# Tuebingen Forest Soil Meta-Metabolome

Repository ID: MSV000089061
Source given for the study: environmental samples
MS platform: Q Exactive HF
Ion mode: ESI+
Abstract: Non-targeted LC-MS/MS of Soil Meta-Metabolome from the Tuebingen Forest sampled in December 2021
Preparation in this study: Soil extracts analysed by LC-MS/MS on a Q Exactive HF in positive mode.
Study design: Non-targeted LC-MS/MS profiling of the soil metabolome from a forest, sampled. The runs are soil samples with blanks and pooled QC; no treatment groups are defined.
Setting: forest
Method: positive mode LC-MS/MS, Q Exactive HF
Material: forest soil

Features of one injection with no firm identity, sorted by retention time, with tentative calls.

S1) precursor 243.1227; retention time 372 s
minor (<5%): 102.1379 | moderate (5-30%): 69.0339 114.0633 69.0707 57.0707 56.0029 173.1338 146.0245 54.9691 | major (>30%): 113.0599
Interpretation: [M+H]+ of C12H18O5; best candidate, uncertain: C=C(C)C(=O)OCCOCCOC(=O)C(=C)C. Estimated probability 0.65.
Peak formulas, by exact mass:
  57.0707: C4H9+
  69.0339: C4H5O+
  69.0707: C5H9+
  113.0599: C6H9O2+
Structure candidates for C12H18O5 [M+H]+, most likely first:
  C=C(C)C(=O)OCCOCCOC(=O)C(=C)C, p=0.65
  not listed, p=0.35

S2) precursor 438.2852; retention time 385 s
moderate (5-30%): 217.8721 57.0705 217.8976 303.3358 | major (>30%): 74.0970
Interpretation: By mass alone: 74.0970 C4H12N+. Tentative formulas, best first: C24H40NO6+, score 0.18.

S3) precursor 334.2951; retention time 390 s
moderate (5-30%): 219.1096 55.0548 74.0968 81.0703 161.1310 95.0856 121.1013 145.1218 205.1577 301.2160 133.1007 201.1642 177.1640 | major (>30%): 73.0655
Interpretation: Ion C18H40NO4+, likely [M+H]+ of C18H39NO4; structure open. Estimated probability 0.79.
Peak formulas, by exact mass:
  55.0548: C4H7+
  73.0655: C4H9O+
  74.0968: C4H12N+
  81.0703: C6H9+
  95.0856: C7H11+
  121.1013: C9H13+
  133.1007: C10H13+
  145.1218: C8H17O2+
  177.1640: C13H21+

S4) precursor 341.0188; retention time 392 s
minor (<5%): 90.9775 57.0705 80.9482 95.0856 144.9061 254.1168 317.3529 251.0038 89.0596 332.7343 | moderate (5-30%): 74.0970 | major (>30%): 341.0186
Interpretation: By mass alone: 95.0856 C7H11+, 89.0596 C4H9O2+, 74.0970 C4H12N+. Possible markers: 89.0596 (polyethylene glycol unit).

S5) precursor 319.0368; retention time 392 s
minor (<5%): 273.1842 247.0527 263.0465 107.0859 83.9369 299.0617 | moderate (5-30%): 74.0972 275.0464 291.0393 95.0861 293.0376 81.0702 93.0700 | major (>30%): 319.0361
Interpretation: By mass alone: 107.0859 C8H11+, 95.0861 C7H11+, 93.0700 C7H9+, 81.0702 C6H9+.

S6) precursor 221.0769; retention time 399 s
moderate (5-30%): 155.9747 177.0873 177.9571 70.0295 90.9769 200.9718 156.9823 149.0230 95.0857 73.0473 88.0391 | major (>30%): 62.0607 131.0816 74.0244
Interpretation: Best ion formula, uncertain: C7H13N2O6+. Estimated probability 0.63.
Peak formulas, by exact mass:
  62.0607: C2H8NO+
  70.0295: C3H4NO+
  74.0244: C2H4NO2+
  88.0391: C3H6NO2+
  131.0816: C5H11N2O2+ (loss of C2H2O4)
  177.0873: C6H13N2O4+ (loss of CO2)

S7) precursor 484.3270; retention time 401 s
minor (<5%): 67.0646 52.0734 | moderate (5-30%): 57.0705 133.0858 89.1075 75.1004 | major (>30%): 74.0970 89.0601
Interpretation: Tentative formulas, best first: C26H46NO7+, score 0.58. Assuming C26H46NO7+: main product ions: 74.0970 C4H12N+, 57.0705 C4H9+.

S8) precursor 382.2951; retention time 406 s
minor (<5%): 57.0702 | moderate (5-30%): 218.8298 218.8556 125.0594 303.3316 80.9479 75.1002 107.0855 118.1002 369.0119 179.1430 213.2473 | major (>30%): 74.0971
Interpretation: The ion is C22H40NO4+. A better scan would help confirm this. Estimated probability 0.90.
Peak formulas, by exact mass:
  57.0702: C4H9+
  74.0971: C4H12N+
  107.0855: C8H11+
  125.0594: C7H9O2+
  179.1430: C12H19O+

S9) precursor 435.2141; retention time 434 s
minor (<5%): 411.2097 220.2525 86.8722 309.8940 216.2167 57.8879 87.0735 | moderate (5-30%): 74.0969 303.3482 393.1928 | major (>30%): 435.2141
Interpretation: The ion is C22H36KO6+. Another ion of the same compound would help confirm this.

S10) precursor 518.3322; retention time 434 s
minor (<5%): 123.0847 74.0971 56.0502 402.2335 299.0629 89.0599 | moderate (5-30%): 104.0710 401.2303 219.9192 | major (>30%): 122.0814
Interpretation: Best ion formula, uncertain: C26H48NO9+. Estimated probability 0.79.
Peak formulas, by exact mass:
  74.0971: C4H12N+
  104.0710: C4H10NO2+
  122.0814: C4H12NO3+

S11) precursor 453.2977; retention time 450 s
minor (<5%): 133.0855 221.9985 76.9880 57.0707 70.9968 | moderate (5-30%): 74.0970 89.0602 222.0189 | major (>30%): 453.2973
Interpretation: By mass alone: 89.0602 C4H9O2+, 74.0970 C4H12N+. Possible markers: 89.0602 (polyethylene glycol unit).

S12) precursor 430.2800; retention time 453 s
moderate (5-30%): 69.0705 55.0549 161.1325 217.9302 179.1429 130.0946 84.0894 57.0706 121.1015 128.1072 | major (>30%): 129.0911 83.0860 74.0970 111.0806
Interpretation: Best ion formula, uncertain: C22H40NO7+. Estimated probability 0.84.
Peak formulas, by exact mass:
  55.0549: C4H7+
  57.0706: C4H9+
  69.0705: C5H9+
  74.0970: C4H12N+
  83.0860: C6H11+
  111.0806: C7H11O+
  121.1015: C9H13+
  128.1072: C7H14NO+
  129.0911: C7H13O2+
  161.1325: C12H17+
  179.1429: C12H19O+

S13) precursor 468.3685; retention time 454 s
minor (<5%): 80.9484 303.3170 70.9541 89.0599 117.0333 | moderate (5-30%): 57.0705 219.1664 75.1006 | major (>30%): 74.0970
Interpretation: Tentative formulas, best first: C27H50NO5+, score 0.74. Assuming C27H50NO5+: main product ions: 74.0970 C4H12N+, 57.0705 C4H9+.

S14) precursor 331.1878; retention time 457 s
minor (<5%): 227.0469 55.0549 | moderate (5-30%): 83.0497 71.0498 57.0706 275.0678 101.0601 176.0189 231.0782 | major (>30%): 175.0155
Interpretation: By mass alone: 101.0601 C5H9O2+, 83.0497 C5H7O+, 71.0498 C4H7O+.

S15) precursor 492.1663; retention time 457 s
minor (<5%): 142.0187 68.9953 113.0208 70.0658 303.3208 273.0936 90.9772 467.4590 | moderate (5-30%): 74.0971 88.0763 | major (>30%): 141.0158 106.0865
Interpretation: By mass alone: 106.0865 C4H12NO2+, 88.0763 C4H10NO+, 74.0971 C4H12N+.

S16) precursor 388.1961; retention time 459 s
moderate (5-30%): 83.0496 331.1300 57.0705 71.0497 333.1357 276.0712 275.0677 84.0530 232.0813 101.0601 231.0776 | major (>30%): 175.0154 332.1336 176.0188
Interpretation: Precursor loses C4H8 to 332.1336. By mass alone: 101.0601 C5H9O2+, 83.0496 C5H7O+, 71.0497 C4H7O+.

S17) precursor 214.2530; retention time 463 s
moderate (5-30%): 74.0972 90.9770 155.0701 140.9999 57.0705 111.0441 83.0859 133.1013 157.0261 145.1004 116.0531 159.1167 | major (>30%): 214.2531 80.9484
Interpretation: Ion C14H32N+, likely [M+H]+ of C14H31N; structure open.

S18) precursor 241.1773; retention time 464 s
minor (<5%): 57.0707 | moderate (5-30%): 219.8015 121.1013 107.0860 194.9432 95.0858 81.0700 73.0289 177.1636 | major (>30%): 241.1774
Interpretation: Best ion formula, uncertain: C12H26NaO3+. Estimated probability 0.73.
Peak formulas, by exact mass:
  57.0707: C4H9+
  73.0289: C3H5O2+
  81.0700: C6H9+
  95.0858: C7H11+
  107.0860: C8H11+
  121.1013: C9H13+
  241.1774: C12H26NaO3+ (precursor)

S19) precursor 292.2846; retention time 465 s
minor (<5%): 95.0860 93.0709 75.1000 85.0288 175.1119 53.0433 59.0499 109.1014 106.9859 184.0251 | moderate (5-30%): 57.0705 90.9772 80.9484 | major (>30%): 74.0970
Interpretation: Best ion formula, uncertain: C16H38NO3+. Estimated probability 0.63.
Peak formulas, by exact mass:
  57.0705: C4H9+
  74.0970: C4H12N+
  93.0709: C7H9+
  95.0860: C7H11+

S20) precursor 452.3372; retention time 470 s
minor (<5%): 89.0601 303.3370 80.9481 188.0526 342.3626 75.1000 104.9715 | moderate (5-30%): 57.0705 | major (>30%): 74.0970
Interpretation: Tentative formulas, best first: C26H46NO5+, score 0.67. The first would be C26H45NO5 as [M+H]+. Assuming C26H46NO5+: assigned ions: 74.0970 C4H12N+, 57.0705 C4H9+.

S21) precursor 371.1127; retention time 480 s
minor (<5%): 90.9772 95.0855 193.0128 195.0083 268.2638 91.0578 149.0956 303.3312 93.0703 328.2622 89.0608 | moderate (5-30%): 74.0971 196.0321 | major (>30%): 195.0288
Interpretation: Best ion formula, uncertain: C20H19O7+. Estimated probability 0.81.
Peak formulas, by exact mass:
  95.0855: C7H11+
  195.0288: C9H7O5+

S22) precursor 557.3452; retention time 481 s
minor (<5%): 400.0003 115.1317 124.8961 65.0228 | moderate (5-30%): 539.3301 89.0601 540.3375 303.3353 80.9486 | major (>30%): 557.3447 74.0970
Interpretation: By mass alone: 89.0601 C4H9O2+, 74.0970 C4H12N+.

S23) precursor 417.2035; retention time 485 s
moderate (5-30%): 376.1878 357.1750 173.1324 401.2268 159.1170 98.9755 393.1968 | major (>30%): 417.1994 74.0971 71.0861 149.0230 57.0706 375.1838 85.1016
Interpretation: By mass alone: 173.1324 C13H17+, 159.1170 C12H15+, 85.1016 C6H13+, 74.0971 C4H12N+, 71.0861 C5H11+.

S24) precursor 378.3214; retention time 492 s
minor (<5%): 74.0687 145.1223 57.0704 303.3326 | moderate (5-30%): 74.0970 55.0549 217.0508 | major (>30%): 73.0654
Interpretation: Best ion formula, uncertain: C20H44NO5+. Estimated probability 0.64.
Peak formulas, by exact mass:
  55.0549: C4H7+
  73.0654: C4H9O+
  74.0970: C4H12N+
  145.1223: C8H17O2+

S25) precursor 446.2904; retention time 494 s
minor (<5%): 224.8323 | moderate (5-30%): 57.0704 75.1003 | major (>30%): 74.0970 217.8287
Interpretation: Best ion formula, uncertain: C26H40NO5+. Estimated probability 0.52.
Peak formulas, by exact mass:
  57.0704: C4H9+
  74.0970: C4H12N+

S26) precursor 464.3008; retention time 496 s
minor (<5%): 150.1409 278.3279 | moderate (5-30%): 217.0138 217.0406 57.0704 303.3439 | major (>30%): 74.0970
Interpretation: Best ion formula, uncertain: C26H42NO6+. Another ion of the same compound would help confirm this. Estimated probability 0.79.
Peak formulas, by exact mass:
  57.0704: C4H9+
  74.0970: C4H12N+

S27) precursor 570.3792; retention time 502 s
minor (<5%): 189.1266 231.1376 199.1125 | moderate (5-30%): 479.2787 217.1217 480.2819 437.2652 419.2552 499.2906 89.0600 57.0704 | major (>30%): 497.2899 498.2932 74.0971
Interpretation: By mass alone: 89.0600 C4H9O2+, 74.0971 C4H12N+, 57.0704 C4H9+.

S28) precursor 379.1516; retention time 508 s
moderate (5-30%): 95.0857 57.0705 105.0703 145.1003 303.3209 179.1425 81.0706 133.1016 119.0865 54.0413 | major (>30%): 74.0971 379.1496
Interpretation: By mass alone: 133.1016 C10H13+, 105.0703 C8H9+, 95.0857 C7H11+, 74.0971 C4H12N+.

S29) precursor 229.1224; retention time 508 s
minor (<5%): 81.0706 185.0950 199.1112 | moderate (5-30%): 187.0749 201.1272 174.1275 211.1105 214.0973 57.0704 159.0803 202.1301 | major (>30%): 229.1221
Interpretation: Ion C15H17O2+, likely [M+H]+ of C15H16O2; structure open. Estimated probability 0.87.
Peak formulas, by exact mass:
  57.0704: C4H9+
  81.0706: C6H9+
  159.0803: C11H11O+ (loss of C4H6O)
  187.0749: C12H11O2+ (loss of C3H6)
  201.1272: C14H17O+ (loss of CO)
  229.1221: C15H17O2+ (precursor)
Structure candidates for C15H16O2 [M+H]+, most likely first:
  Mansonone C, CC1=Cc2c(C(C)C)ccc(C)c2C(=O)C1=O, p=0.46
  1,4-dimethyl-3-oxo-6-propan-2-ylindene-5-carbaldehyde, CC1=CC(=O)c2c1cc(C(C)C)c(C=O)c2C, p=0.07
  C=CCC1Cc2cc3c(cc2OC1=O)CCC3, p=0.04
  Stahlianthusone, CC1=CC(=O)c2c(C)ccc(C(C)C)c2C1=O, p=0.04
  not listed, p=0.39
